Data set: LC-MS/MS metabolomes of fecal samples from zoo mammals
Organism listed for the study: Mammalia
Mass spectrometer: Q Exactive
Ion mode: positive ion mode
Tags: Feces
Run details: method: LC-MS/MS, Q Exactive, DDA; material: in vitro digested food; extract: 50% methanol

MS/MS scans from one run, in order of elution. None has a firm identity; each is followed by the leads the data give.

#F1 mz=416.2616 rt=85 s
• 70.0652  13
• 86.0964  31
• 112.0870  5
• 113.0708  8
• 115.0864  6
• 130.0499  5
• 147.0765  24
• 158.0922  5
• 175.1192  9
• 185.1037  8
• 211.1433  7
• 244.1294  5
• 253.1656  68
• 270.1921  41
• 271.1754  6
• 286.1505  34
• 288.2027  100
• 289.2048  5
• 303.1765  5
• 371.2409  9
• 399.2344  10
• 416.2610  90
Tentatively Ile-Arg-Gln, CCC(C)C(N)C(=O)NC(CCCN=C(N)N)C(=O)NC(CCC(N)=O)C(=O)O or a related isomer (C17H33N7O5, [M+H]+). Class: Polypeptides. Estimated probability 0.50.
Peak assignments: 70.0652: C4H8N+; 86.0964: C5H12N+; 112.0870: C5H10N3+; 113.0708: C5H9N2O+; 115.0864: C5H11N2O+; 130.0499: C5H8NO3+; 147.0765: C5H11N2O3+; 158.0922: C6H12N3O2+; 175.1192: C6H15N4O2+; 185.1037: C7H13N4O2+; 211.1433: C11H19N2O2+; 244.1294: C10H18N3O4+; 253.1656: C12H21N4O2+; 270.1921: C12H24N5O2+; 286.1505: C11H20N5O4+; 288.2027: C12H26N5O3+; 303.1765: C11H23N6O4+; 371.2409: C16H31N6O4+ loss of CH3NO; 399.2344: C17H31N6O5+ loss of NH3; 416.2610: precursor

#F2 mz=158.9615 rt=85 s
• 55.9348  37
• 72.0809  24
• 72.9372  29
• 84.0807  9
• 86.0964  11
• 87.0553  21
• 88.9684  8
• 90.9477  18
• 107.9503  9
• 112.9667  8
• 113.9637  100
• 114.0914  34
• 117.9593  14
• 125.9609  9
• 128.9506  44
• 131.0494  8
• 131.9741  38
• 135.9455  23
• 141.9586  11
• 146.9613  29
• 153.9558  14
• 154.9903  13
Likely inorganic or metal-containing ion. Estimated probability 0.80.

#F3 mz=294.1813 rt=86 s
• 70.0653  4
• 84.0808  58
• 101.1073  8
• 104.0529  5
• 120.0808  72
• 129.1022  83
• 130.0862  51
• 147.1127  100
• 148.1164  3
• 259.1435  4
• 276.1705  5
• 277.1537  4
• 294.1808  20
Likely phenylalanyllysine, NCCCCC(NC(=O)C(N)Cc1ccccc1)C(=O)O or a close isomer (C15H23N3O3, [M+H]+). Class: Carboxylic acids and derivatives. Estimated probability 0.73.
Ranked candidates for C15H23N3O3 [M+H]+: phenylalanyllysine, NCCCCC(NC(=O)C(N)Cc1ccccc1)C(=O)O: 73%; not listed: 27%
Peak assignments: 84.0808: C5H10N+; 101.1073: C5H13N2+; 120.0808: C8H10N+; 129.1022: C6H13N2O+; 130.0862: C6H12NO2+; 147.1127: C6H15N2O2+; 276.1705: C15H22N3O2+ loss of H2O; 277.1537: C15H21N2O3+ loss of NH3; 294.1808: precursor

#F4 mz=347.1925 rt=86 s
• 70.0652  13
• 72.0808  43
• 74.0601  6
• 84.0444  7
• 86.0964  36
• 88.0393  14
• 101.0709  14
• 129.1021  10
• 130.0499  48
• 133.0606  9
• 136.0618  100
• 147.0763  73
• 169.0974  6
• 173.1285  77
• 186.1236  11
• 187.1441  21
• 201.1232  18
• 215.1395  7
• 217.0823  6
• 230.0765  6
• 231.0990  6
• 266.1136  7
Ion formula C14H27N4O6+; adduct and structure open. Class: Polypeptides. Estimated probability 1.00.
Peak assignments: 70.0652: C4H8N+; 72.0808: C4H10N+; 74.0601: C3H8NO+; 84.0444: C4H6NO+; 86.0964: C5H12N+; 88.0393: C3H6NO2+; 101.0709: C4H9N2O+; 129.1021: C6H13N2O+; 130.0499: C5H8NO3+; 133.0606: C4H9N2O3+; 147.0763: C5H11N2O3+; 169.0974: C8H13N2O2+; 173.1285: C8H17N2O2+; 186.1236: C8H16N3O2+; 187.1441: C9H19N2O2+; 201.1232: C9H17N2O3+; 215.1395: C10H19N2O3+; 217.0823: C8H13N2O5+; 230.0765: C8H12N3O5+; 266.1136: C12H16N3O4+ loss of C2H11NO2

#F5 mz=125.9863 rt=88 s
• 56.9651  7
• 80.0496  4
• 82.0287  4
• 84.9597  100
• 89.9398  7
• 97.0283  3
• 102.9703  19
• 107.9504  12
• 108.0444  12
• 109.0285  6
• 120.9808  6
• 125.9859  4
Probably not a sample metabolite as such: calcium adduct ion, CaC3H4NO2+. Estimated probability 0.65.

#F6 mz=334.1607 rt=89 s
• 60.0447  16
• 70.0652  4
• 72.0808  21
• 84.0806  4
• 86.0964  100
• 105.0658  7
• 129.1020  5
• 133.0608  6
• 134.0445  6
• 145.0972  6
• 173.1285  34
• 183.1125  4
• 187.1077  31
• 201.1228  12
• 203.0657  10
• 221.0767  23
C13H24N3O7+; most likely C13H23N3O7 as [M+H]+. No structure assigned. Class: Polypeptides. Estimated probability 0.99.
Ranked candidates for C13H23N3O7 [M+H]+: Ile-Ser-Asp, CCC(C)C(N)C(=O)NC(CO)C(=O)NC(CC(=O)O)C(=O)O: 4%; Ile-Asp-Ser, CCC(C)C(N)C(=O)NC(CC(=O)O)C(=O)NC(CO)C(=O)O: 3%; Leu-Ser-Asp, CC(C)CC(N)C(=O)NC(CO)C(=O)NC(CC(=O)O)C(=O)O: 3%; not listed: 90%
Peak assignments: 60.0447: C2H6NO+; 72.0808: C4H10N+; 84.0806: C5H10N+; 86.0964: C5H12N+; 105.0658: C3H9N2O2+; 129.1020: C6H13N2O+; 133.0608: C4H9N2O3+; 134.0445: C4H8NO4+; 145.0972: C6H13N2O2+; 173.1285: C8H17N2O2+; 187.1077: C8H15N2O3+; 201.1228: C9H17N2O3+; 203.0657: C7H11N2O5+; 221.0767: C7H13N2O6+

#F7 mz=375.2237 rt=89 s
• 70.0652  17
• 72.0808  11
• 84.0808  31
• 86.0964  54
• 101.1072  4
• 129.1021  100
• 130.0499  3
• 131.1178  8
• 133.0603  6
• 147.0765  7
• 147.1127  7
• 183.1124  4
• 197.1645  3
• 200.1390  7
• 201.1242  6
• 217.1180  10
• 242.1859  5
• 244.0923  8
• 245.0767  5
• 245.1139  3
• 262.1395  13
Tentatively Asp-Lys-Leu, CC(C)CC(NC(=O)C(CCCCN)NC(=O)C(N)CC(=O)O)C(=O)O or a related isomer (C16H30N4O6, [M+H]+). Class: Polypeptides. Estimated probability 0.52.
Peak assignments: 70.0652: C4H8N+; 72.0808: C4H10N+; 84.0808: C5H10N+; 86.0964: C5H12N+; 101.1072: C5H13N2+; 129.1021: C6H13N2O+; 131.1178: C6H15N2O+; 133.0603: C4H9N2O3+; 147.0765: C5H11N2O3+; 147.1127: C6H15N2O2+; 200.1390: C9H18N3O2+; 201.1242: C9H17N2O3+; 217.1180: C9H17N2O4+; 242.1859: C12H24N3O2+; 244.0923: C9H14N3O5+; 245.0767: C9H13N2O6+; 262.1395: C10H20N3O5+

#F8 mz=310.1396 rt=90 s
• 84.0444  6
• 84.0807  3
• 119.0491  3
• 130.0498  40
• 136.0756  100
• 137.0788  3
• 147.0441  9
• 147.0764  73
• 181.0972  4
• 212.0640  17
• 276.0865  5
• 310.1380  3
Likely tyrosylglutamine, NC(=O)CCC(NC(=O)C(N)Cc1ccc(O)cc1)C(=O)O or a close isomer (C14H19N3O5, [M+H]+). Class: Carboxylic acids and derivatives. Estimated probability 0.77.
Ranked candidates for C14H19N3O5 [M+H]+: tyrosylglutamine, NC(=O)CCC(NC(=O)C(N)Cc1ccc(O)cc1)C(=O)O: 77%; not listed: 23%
Peak assignments: 84.0444: C4H6NO+; 130.0498: C5H8NO3+; 136.0756: C8H10NO+; 147.0441: C9H7O2+; 147.0764: C5H11N2O3+; 181.0972: C9H13N2O2+; 310.1380: precursor

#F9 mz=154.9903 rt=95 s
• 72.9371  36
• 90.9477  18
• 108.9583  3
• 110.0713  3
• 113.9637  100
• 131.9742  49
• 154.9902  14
Likely inorganic or metal-containing ion. Estimated probability 0.80.

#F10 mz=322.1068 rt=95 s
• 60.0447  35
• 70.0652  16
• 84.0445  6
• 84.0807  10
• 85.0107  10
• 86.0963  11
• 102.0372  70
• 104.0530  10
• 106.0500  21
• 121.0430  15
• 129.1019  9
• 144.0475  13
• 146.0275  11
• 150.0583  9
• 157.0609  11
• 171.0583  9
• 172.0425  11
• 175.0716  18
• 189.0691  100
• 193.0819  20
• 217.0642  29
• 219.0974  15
C11H20N3O6S+; most likely C11H19N3O6S as [M+H]+. No structure assigned. Class: Carboxylic acids and derivatives. Estimated probability 0.82.
Ranked candidates for C11H19N3O6S [M+H]+: NC(CS)C(=O)N1CC(O)CC1C(=O)NC(CO)C(=O)O (in silico): 7%; CC(C)(NC(=O)C(CS)NC=O)C(=O)NC(CO)C(=O)O (in silico): 7%; not listed: 86%
Peak assignments: 60.0447: C2H6NO+; 70.0652: C4H8N+; 84.0445: C4H6NO+; 84.0807: C5H10N+; 85.0107: C4H5S+; 86.0963: C5H12N+; 102.0372: C4H8NS+; 104.0530: C4H10NS+; 106.0500: C3H8NO3+; 121.0430: C3H9N2OS+; 129.1019: C6H13N2O+; 144.0475: C6H10NOS+; 146.0275: C5H8NO2S+; 150.0583: C5H12NO2S+; 157.0609: C6H9N2O3+; 171.0583: C7H11N2OS+; 172.0425: C7H10NO2S+; 175.0716: C6H11N2O4+; 189.0691: C7H13N2O2S+; 193.0819: C6H13N2O5+; 217.0642: C8H13N2O3S+; 219.0974: C8H15N2O5+

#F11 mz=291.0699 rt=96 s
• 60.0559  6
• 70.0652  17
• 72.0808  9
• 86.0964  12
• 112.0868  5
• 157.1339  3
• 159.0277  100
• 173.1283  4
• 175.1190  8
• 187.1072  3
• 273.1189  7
Tentatively Inosine, O=c1nc[nH]c2c1ncn2C1OC(CO)C(O)C1O or a related isomer (C10H12N4O5, [M+Na]+). Estimated probability 0.70.
Ranked candidates for C10H12N4O5 [M+Na]+: Inosine, O=c1nc[nH]c2c1ncn2C1OC(CO)C(O)C1O: 45%; not listed: 55%
Peak assignments: 70.0652: C4H8N+; 72.0808: C4H10N+; 112.0868: C5H10N3+; 159.0277: C5H4N4NaO+

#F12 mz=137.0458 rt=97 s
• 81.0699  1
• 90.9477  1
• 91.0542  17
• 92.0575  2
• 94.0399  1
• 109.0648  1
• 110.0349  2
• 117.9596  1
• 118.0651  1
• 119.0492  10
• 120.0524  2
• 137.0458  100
Ion formula C5H5N4O+; adduct and structure open.

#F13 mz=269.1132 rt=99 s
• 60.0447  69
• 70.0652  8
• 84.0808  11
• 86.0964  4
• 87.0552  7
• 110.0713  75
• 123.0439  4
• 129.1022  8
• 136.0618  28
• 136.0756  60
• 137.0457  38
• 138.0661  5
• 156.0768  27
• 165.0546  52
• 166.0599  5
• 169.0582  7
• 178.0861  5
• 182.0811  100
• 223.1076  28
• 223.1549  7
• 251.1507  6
Tentatively Ser-Tyr, NC(CO)C(=O)NC(Cc1ccc(O)cc1)C(=O)O or a related isomer (C12H16N2O5, [M+H]+). Class: Carboxylic acids and derivatives. Estimated probability 0.56.
Ranked candidates for C12H16N2O5 [M+H]+: Ser-Tyr, NC(CO)C(=O)NC(Cc1ccc(O)cc1)C(=O)O: 56%; not listed: 44%
Peak assignments: 60.0447: C2H6NO+; 70.0652: C4H8N+; 84.0808: C5H10N+; 87.0552: C3H7N2O+; 129.1022: C6H13N2O+; 136.0756: C8H10NO+; 165.0546: C9H9O3+; 178.0861: C10H12NO2+ loss of C2H5NO3; 182.0811: C9H12NO3+ loss of C3H5NO2; 223.1076: C11H15N2O3+ loss of CH2O2

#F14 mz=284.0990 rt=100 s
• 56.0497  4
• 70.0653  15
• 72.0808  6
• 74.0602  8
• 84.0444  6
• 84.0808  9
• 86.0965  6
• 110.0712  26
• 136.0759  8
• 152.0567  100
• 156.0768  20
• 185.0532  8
[M+H]+ of C10H13N5O5; best candidate, uncertain: Guanosine, Nc1nc2c(ncn2C2OC(CO)C(O)C2O)c(=O)[nH]1. Class: Purine nucleosides. Estimated probability 0.63.
Ranked candidates for C10H13N5O5 [M+H]+: Guanosine, Nc1nc2c(ncn2C2OC(CO)C(O)C2O)c(=O)[nH]1: 63%; not listed: 37%
Peak assignments: 56.0497: C3H6N+; 70.0653: C4H8N+; 72.0808: C4H10N+; 74.0602: C3H8NO+; 84.0444: C4H6NO+; 84.0808: C5H10N+; 110.0712: C5H8N3+; 136.0759: C8H10NO+; 152.0567: C5H6N5O+; 156.0768: C6H10N3O2+

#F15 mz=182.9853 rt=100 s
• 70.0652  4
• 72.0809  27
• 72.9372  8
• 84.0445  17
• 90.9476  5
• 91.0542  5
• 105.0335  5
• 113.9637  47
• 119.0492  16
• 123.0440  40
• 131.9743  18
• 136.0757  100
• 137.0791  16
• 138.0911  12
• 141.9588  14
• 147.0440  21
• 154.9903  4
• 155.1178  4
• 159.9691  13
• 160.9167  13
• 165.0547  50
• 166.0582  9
Probably not a sample metabolite as such: iron adduct ion, FeC5H7N2O2+. This scan alone may not settle the call. Estimated probability 0.76.

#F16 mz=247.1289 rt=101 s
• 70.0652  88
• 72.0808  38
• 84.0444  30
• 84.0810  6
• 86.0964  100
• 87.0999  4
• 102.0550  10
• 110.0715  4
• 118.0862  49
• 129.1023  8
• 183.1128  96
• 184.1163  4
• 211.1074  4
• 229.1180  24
Tentatively H-glu-val-oh, CC(C)C(NC(=O)C(N)CCC(=O)O)C(=O)O or a related isomer (C10H18N2O5, [M+H]+). Class: Carboxylic acids and derivatives. Estimated probability 0.52.
Ranked candidates for C10H18N2O5 [M+H]+: H-glu-val-oh, CC(C)C(NC(=O)C(N)CCC(=O)O)C(=O)O: 42%; gamma-glutamylvaline, CC(C)C(NC(=O)CCC(N)C(=O)O)C(=O)O: 11%; not listed: 47%
Peak assignments: 70.0652: C4H8N+; 72.0808: C4H10N+; 84.0444: C4H6NO+; 84.0810: C5H10N+; 86.0964: C5H12N+; 102.0550: C4H8NO2+; 118.0862: C5H12NO2+; 129.1023: C6H13N2O+; 183.1128: C9H15N2O2+ loss of CH2O2 + H2O; 229.1180: C10H17N2O4+ loss of H2O

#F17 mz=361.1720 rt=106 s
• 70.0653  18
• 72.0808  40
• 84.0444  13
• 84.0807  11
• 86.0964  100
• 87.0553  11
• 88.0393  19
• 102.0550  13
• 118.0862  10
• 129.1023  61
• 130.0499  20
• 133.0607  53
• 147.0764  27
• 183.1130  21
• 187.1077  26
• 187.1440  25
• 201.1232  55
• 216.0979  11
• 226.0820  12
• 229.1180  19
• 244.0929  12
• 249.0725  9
C14H25N4O7+; most likely C14H24N4O7 as [M+H]+. No structure assigned. Estimated probability 0.97.
Ranked candidates for C14H24N4O7 [M+H]+: Glu-Val-Asn, CC(C)C(NC(=O)C(N)CCC(=O)O)C(=O)NC(CC(N)=O)C(=O)O: 9%; Glu-Asn-Val, CC(C)C(NC(=O)C(CC(N)=O)NC(=O)C(N)CCC(=O)O)C(=O)O: 3%; not listed: 88%
Peak assignments: 70.0653: C4H8N+; 72.0808: C4H10N+; 84.0444: C4H6NO+; 84.0807: C5H10N+; 86.0964: C5H12N+; 87.0553: C3H7N2O+; 88.0393: C3H6NO2+; 102.0550: C4H8NO2+; 118.0862: C5H12NO2+; 129.1023: C6H13N2O+; 130.0499: C5H8NO3+; 133.0607: C4H9N2O3+; 147.0764: C5H11N2O3+; 183.1130: C9H15N2O2+; 187.1077: C8H15N2O3+; 187.1440: C9H19N2O2+; 201.1232: C9H17N2O3+; 216.0979: C8H14N3O4+; 226.0820: C9H12N3O4+; 229.1180: C10H17N2O4+; 244.0929: C9H14N3O5+; 249.0725: C8H13N2O7+

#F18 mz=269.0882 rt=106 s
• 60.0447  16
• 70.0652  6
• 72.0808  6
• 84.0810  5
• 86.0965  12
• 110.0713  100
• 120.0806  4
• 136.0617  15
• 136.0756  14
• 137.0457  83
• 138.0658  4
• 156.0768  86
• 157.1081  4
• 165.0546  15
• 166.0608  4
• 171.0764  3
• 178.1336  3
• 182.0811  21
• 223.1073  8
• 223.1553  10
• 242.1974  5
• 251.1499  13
[M+H]+ of C10H12N4O5; best candidate, uncertain: Inosine, O=c1nc[nH]c2c1ncn2C1OC(CO)C(O)C1O. Class: Purine nucleosides. Estimated probability 0.65.
Ranked candidates for C10H12N4O5 [M+H]+: Inosine, O=c1nc[nH]c2c1ncn2C1OC(CO)C(O)C1O: 65%; Allopurinol riboside, OCC1OC(n2ncc3c(O)ncnc32)C(O)C1O: 4%; not listed: 31%
Peak assignments: 60.0447: C2H6NO+; 70.0652: C4H8N+; 72.0808: C4H10N+; 84.0810: C5H10N+; 110.0713: C5H8N3+; 136.0756: C8H10NO+; 137.0457: C5H5N4O+; 138.0658: C6H8N3O+; 156.0768: C6H10N3O2+; 182.0811: C9H12NO3+ loss of CHN3O2

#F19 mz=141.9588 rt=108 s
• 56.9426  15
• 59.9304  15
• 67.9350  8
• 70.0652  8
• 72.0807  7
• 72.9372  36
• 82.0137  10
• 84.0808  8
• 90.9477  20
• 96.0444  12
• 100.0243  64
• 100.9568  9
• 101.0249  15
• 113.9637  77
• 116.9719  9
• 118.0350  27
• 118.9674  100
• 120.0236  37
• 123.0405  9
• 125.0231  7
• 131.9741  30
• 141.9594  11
Likely inorganic or metal-containing ion. Estimated probability 0.80.

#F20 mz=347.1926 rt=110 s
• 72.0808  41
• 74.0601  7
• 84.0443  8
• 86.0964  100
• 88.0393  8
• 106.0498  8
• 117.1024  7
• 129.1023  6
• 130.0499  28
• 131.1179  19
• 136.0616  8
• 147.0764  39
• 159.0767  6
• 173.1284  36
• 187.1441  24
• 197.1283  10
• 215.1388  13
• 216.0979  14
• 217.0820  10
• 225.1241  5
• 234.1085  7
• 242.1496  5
C14H27N4O6+; most likely C14H26N4O6 as [M+H]+. No structure assigned. Class: Polypeptides. Estimated probability 0.94.
Ranked candidates for C14H26N4O6 [M+H]+: Leu-Ser-Gln, CC(C)CC(N)C(=O)NC(CO)C(=O)NC(CCC(N)=O)C(=O)O: 8%; Ser-Leu-Gln, CC(C)CC(NC(=O)C(N)CO)C(=O)NC(CCC(N)=O)C(=O)O: 6%; not listed: 86%
Peak assignments: 72.0808: C4H10N+; 74.0601: C3H8NO+; 84.0443: C4H6NO+; 86.0964: C5H12N+; 88.0393: C3H6NO2+; 106.0498: C3H8NO3+; 117.1024: C5H13N2O+; 129.1023: C6H13N2O+; 130.0499: C5H8NO3+; 131.1179: C6H15N2O+; 147.0764: C5H11N2O3+; 159.0767: C6H11N2O3+; 173.1284: C8H17N2O2+; 187.1441: C9H19N2O2+; 197.1283: C10H17N2O2+; 215.1388: C10H19N2O3+; 216.0979: C8H14N3O4+; 217.0820: C8H13N2O5+; 225.1241: C11H17N2O3+; 234.1085: C8H16N3O5+; 242.1496: C11H20N3O3+

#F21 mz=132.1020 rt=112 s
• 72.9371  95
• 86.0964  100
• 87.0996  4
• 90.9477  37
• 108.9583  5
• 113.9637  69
Ion formula C6H14NO2+; adduct and structure open. May be an in-source fragment. Some main peaks are unassigned, so the spectrum may be mixed.

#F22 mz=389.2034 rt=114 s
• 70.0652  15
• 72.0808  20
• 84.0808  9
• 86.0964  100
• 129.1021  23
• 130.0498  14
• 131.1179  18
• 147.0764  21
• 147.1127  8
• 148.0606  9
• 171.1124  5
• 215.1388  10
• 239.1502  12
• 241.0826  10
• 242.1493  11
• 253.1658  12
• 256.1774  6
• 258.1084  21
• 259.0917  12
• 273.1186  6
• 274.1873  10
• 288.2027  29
Tentatively Leu-Gln-Glu, CC(C)CC(N)C(=O)NC(CCC(N)=O)C(=O)NC(CCC(=O)O)C(=O)O or a related isomer (C16H28N4O7, [M+H]+). Estimated probability 0.50.
Ranked candidates for C16H28N4O7 [M+H]+: Ile-Gln-Glu, CCC(C)C(N)C(=O)NC(CCC(N)=O)C(=O)NC(CCC(=O)O)C(=O)O: 17%; Leu-Gln-Glu, CC(C)CC(N)C(=O)NC(CCC(N)=O)C(=O)NC(CCC(=O)O)C(=O)O: 11%; not listed: 72%
Peak assignments: 70.0652: C4H8N+; 72.0808: C4H10N+; 84.0808: C5H10N+; 86.0964: C5H12N+; 129.1021: C6H13N2O+; 130.0498: C5H8NO3+; 131.1179: C6H15N2O+; 147.0764: C5H11N2O3+; 147.1127: C6H15N2O2+; 148.0606: C5H10NO4+; 171.1124: C8H15N2O2+; 215.1388: C10H19N2O3+; 239.1502: C11H19N4O2+; 241.0826: C10H13N2O5+; 242.1493: C11H20N3O3+; 253.1658: C12H21N4O2+; 258.1084: C10H16N3O5+; 259.0917: C10H15N2O6+; 273.1186: C10H17N4O5+
